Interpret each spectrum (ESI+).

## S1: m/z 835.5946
# ABUNDANT, above 30% of base peak
184.073 [C5H15NO4P+], 185.077
# LESS ABUNDANT, 5-30%
186.078, 651.536, 835.600 [C47H84N2O8P+ (precursor)]
Tentative composition C47H84N2O8P+. Another ion of the same compound would help confirm this. (p = 0.73). Retention time: 462 s. Collision energy 22.5.

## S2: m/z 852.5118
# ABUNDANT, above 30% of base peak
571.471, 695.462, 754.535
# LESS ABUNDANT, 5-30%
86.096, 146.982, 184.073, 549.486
Losses from the precursor: H3PO4 to 754.535. By mass alone: 86.096 C5H12N+. Retention time: 463 s. Collision energy 22.5.

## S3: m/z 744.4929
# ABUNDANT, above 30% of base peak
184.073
Likely the lipid PC 30:0 (C38H76NO8P, [M+K]+). Another ion of the same compound would help confirm this. (p = 0.81) The spectrum may be mixed. Retention time: 459 s. Collision energy 22.5.

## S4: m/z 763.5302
# ABUNDANT, above 30% of base peak
578.522, 623.502
# LESS ABUNDANT, 5-30%
184.073 [C9H12O4+•], 185.077, 186.077, 577.519
# LOW ABUNDANCE, below 5%
81.070, 83.086, 95.086 [C7H11+], 109.101, 187.081
Tentative composition C42H77NaO8P+. Another ion of the same compound would help confirm this. (p = 0.55). Retention time: 473 s. Collision energy 22.5.

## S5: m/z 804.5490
# ABUNDANT, above 30% of base peak
621.484, 745.477 [C41H71NaO8P+ loss of C3H9N], 804.552 [C44H80NNaO8P+ (precursor)]
# LESS ABUNDANT, 5-30%
86.097 [C5H12N+], 146.982 [C2H5NaO4P+], 184.074
# LOW ABUNDANCE, below 5%
599.502
Ion C44H80NNaO8P+, likely [M+Na]+ of C44H80NO8P; structure open. (p = 0.72). Retention time: 471 s. Collision energy 22.5.

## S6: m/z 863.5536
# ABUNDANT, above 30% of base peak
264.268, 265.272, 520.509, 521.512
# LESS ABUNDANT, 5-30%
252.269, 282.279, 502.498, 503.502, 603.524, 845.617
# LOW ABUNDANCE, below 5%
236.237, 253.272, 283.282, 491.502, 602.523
Tentative composition C45H82O13P+. What was isolated is the M+2 isotope of that ion. The spectrum may be mixed. Retention time: 458 s. Collision energy 22.5.

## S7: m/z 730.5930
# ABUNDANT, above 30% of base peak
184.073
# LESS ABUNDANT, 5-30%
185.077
[M+H]+ of SM 36:2;O2, C41H81N2O6P. What was isolated is the M+1 isotope of that ion. (p = 0.93). Retention time: 461 s. Collision energy 22.5.

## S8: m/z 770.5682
# ABUNDANT, above 30% of base peak
184.073 [C5H15NO4P+]
# LESS ABUNDANT, 5-30%
770.573 [C43H81NO8P+ (precursor)]
Tentative composition C43H81NO8P+. Retention time: 464 s. Collision energy 22.5.

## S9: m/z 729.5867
# ABUNDANT, above 30% of base peak
184.073 [C5H15NO4P+]
# LESS ABUNDANT, 5-30%
86.096 [C5H12N+], 146.982, 546.458, 670.450
# LOW ABUNDANCE, below 5%
524.476
Likely the lipid SM 36:2;O2 (C41H81N2O6P, [M+H]+). This scan alone may not settle the call. (p = 0.77) The spectrum may be mixed. Retention time: 460 s. Collision energy 22.5.

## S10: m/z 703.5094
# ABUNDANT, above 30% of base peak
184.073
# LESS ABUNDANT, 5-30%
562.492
Ion formula C38H73NO8P+; adduct and structure open. Likely class: Glycerophospholipids. What was isolated is the M+1 isotope of that ion. (p = 0.98) The spectrum may be mixed. Retention time: 469 s. Collision energy 22.5.

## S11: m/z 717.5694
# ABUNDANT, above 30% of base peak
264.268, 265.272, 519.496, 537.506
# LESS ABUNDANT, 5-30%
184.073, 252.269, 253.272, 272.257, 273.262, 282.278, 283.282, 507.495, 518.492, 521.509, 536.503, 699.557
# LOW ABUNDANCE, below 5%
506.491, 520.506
A weak lead: HexCer 34:1;O3, C40H77NO9, [M+H]+. What was isolated is the M+1 isotope of that ion. (p = 0.59). Retention time: 462 s. Collision energy 22.5.

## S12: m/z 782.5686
# ABUNDANT, above 30% of base peak
184.073 [C5H15NO4P+]
# LOW ABUNDANCE, below 5%
782.569 [C44H81NO8P+ (precursor)]
Likely the lipid PC 36:4 (C44H80NO8P, [M+H]+). (p = 0.74). Retention time: 459 s. Collision energy 22.5.

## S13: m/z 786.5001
# ABUNDANT, above 30% of base peak
184.073, 185.077, 186.078, 601.519
# LESS ABUNDANT, 5-30%
164.008 [C2H8NNaO4P+], 187.081, 313.273 [C19H37O3+], 341.304 [C21H41O3+], 645.484 [C41H66NaO4+], 743.465 [C41H69NaO8P+ loss of C2H5N]
# LOW ABUNDANCE, below 5%
243.211, 786.501 [C43H74NNaO8P+ (precursor)]
Tentative composition C43H74NNaO8P+. (p = 0.66) The spectrum may be mixed. Retention time: 472 s. Collision energy 22.5.

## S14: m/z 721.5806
# ABUNDANT, above 30% of base peak
184.073 [C5H15NO4P+]
# LOW ABUNDANCE, below 5%
185.077
Ion C39H82N2O7P+, likely [M+H]+ of C39H81N2O7P; structure open. (p = 0.74). Retention time: 457 s. Collision energy 22.5.

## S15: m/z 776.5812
# ABUNDANT, above 30% of base peak
184.073 [C5H15NO4P+]
# LESS ABUNDANT, 5-30%
340.293, 776.576 [C42H83NO9P+ (precursor)]
# LOW ABUNDANCE, below 5%
339.289 [C21H39O3+], 635.504
Tentative composition C42H83NO9P+. Another ion of the same compound would help confirm this. (p = 0.78). Retention time: 458 s. Collision energy 22.5.

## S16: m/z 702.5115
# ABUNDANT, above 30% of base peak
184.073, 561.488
Unassigned. Retention time: 459 s. Collision energy 22.5.

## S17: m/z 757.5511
# ABUNDANT, above 30% of base peak
184.073 [C5H15NO4P+]
A weak lead: PE 36:4, C41H74NO8P, [M+NH4]+. Another ion of the same compound would help confirm this. (p = 0.52). Retention time: 468 s. Collision energy 22.5.

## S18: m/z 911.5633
# ABUNDANT, above 30% of base peak
651.534
# LESS ABUNDANT, 5-30%
81.070 [C6H9+], 95.085 [C7H11+], 283.019, 341.304 [C21H41O3+]
# LOW ABUNDANCE, below 5%
109.101, 267.269, 284.022
Likely the lipid PI 40:6 (C49H83O13P, [M+H]+). (p = 0.85). Retention time: 460 s. Collision energy 22.5.

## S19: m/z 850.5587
# ABUNDANT, above 30% of base peak
651.534
# LESS ABUNDANT, 5-30%
102.055 [C4H8NO2+], 184.073 [C5H15NO4P+]
# LOW ABUNDANCE, below 5%
81.070, 91.054, 109.101, 341.304
[M+H]+ of C47H80NO10P; a weak lead is CCC=CCC=CCC=CCC=CCC=CCC=CCCC(=O)OC(COC(=O)CCCCCCCCCCCCCCCCC)COP(=O)(O)OCCNCC(=O)O or something close to it. Likely class: Glycerophospholipids. (p = 0.64). Retention time: 471 s. Collision energy 22.5.
Structure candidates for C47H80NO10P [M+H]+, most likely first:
- CCC=CCC=CCC=CCC=CCC=CCC=CCCC(=O)OC(COC(=O)CCCCCCCCCCCCCCCCC)COP(=O)(O)OCCNCC(=O)O 0.64
- not listed 0.36

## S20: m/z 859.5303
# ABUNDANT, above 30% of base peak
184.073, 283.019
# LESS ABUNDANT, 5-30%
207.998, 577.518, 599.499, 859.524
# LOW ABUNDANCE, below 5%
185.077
Likely the lipid PS 40:6 (C46H78NO10P, [M+Na]+). What was isolated is the M+1 isotope of that ion. (p = 0.88). Retention time: 462 s. Collision energy 22.5.

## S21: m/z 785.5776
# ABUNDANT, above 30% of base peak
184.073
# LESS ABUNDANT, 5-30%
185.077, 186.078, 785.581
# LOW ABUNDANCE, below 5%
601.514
Tentative composition C41H83N2NaO8P+. Another ion of the same compound would help confirm this. (p = 0.86). Retention time: 463 s. Collision energy 22.5.

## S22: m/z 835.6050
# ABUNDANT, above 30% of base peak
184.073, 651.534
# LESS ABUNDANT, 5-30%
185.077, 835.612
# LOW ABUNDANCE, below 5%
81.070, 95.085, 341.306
Likely the lipid PC 40:6 (C48H84NO8P, [M+H]+). What was isolated is the M+1 isotope of that ion. (p = 0.84). Retention time: 471 s. Collision energy 22.5.

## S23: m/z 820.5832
# ABUNDANT, above 30% of base peak
184.073 [C5H15NO4P+]
# LESS ABUNDANT, 5-30%
198.089 [C6H17NO4P+], 820.588 [C47H83NO8P+ (precursor)]
Tentative composition C47H83NO8P+. (p = 0.79). Retention time: 473 s. Collision energy 22.5.

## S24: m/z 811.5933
# ABUNDANT, above 30% of base peak
184.073 [C5H15NO4P+], 185.077
# LESS ABUNDANT, 5-30%
186.078, 811.593 [C45H84N2O8P+ (precursor)]
# LOW ABUNDANCE, below 5%
627.536
Tentative composition C45H84N2O8P+. Another ion of the same compound would help confirm this. (p = 0.55). Retention time: 472 s. Collision energy 22.5.

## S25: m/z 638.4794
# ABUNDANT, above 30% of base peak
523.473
Tentative composition C33H69NO8P+. This scan alone may not settle the call. Retention time: 461 s. Collision energy 22.5.

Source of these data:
Sample origin: Homo sapiens
Mass spectrometer: Thermo Q Exactive Orbitrap
Run details: time: 24 h; method: Reversed phase; Acquity CSH C18 (100 x 2.1mm, 1.7um); strain: HepG2; material: HepG2 cells; treatment: desaturase inhibitor
Study: Monophasic lipidomics extraction in cancer cell line
Repository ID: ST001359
